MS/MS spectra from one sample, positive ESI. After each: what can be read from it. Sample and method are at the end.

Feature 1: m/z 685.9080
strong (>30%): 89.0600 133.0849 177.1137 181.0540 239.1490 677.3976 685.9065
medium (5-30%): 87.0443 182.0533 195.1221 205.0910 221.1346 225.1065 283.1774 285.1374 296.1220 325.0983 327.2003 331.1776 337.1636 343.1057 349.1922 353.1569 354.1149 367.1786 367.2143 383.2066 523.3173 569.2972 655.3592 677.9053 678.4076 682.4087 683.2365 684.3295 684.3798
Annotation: By mass alone: 89.0600 C4H9O2+, 87.0443 C4H7O2+. No confident formula. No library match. RT 219 s.

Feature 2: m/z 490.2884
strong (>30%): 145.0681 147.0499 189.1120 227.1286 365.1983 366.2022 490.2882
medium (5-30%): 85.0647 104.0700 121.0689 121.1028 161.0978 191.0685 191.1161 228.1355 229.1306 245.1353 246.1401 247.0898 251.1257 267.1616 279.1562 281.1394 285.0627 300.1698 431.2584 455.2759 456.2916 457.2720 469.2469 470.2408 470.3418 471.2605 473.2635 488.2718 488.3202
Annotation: Losses from the precursor: NH3 to 473.2635. By mass alone: 104.0700 C4H10NO2+. No confident formula. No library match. RT 284 s.

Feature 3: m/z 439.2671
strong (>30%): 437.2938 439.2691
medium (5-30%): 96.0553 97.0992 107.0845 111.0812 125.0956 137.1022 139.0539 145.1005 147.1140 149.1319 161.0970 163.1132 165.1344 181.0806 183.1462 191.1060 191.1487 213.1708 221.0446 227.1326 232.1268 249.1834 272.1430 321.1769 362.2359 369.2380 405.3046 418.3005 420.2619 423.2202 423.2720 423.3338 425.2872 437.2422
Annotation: By mass alone: 149.1319 C11H17+, 111.0812 C7H11O+. No confident formula. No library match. RT 303 s.

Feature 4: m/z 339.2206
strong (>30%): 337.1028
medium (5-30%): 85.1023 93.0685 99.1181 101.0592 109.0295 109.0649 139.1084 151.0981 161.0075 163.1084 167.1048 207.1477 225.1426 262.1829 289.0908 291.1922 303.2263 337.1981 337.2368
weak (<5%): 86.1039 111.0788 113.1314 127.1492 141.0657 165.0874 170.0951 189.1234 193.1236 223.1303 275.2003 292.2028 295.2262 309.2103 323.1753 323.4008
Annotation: By mass alone: 109.0295 C6H5O2+, 85.1023 C6H13+. No confident formula. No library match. RT 396 s.

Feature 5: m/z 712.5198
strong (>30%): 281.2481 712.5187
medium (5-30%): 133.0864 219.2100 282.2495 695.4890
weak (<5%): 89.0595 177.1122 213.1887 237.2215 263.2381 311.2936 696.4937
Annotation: Ion C36H74NO12+, likely [M+NH4]+ of C36H70O12; structure open. Likely class: Fatty Acyls. RT 441 s.
Chance of each structure for C36H70O12 [M+NH4]+: CCCCCCC=CCCCCCCCC(=O)OCCOCCOCCOCCOCCOCCOCCOCCOCCOCCO (in silico) 0.19; none of these 0.81
Peak assignments: 133.0864 C6H13O3+; 177.1122 C8H17O4+; 219.2100 C16H27+; 281.2481 C18H33O2+; 695.4890 C36H71O12+; 712.5187 precursor

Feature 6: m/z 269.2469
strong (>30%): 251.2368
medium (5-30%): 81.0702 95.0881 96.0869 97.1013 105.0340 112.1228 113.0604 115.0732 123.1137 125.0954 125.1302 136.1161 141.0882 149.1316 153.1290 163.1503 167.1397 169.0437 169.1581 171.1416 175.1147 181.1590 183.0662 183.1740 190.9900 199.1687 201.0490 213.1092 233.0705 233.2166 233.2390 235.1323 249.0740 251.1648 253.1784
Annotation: A weak lead: FA 17:1, C17H32O2, [M+H]+. Much of the strong signal is not assigned to this ion. RT 467 s.

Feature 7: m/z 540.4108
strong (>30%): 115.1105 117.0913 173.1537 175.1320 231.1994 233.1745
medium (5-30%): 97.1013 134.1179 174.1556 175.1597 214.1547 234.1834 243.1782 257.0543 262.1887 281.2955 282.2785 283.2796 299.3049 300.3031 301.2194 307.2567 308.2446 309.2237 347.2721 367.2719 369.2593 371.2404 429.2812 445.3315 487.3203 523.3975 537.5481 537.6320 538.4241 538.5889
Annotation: Ion formula probably C27H58NO9+. The call may need more than this one scan. RT 517 s.
Peak assignments: 97.1013 C7H13+; 115.1105 C7H15O+; 117.0913 C6H13O2+; 173.1537 C10H21O2+; 175.1320 C9H19O3+; 231.1994 C16H25N+•; 233.1745 C12H25O4+; 234.1834 C15H24NO+; 282.2785 C18H36NO+; 308.2446 C15H34NO5+

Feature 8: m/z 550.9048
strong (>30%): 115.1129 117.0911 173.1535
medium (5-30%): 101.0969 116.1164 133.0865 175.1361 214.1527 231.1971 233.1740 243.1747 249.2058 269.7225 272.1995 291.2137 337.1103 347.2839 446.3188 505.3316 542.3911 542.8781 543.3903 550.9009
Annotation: By mass alone: 133.0865 C6H13O3+, 115.1129 C7H15O+, 101.0969 C6H13O+. No confident formula. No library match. RT 519 s.

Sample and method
Species named by the depositors: Homo sapiens
MS platform: maXis
Preparation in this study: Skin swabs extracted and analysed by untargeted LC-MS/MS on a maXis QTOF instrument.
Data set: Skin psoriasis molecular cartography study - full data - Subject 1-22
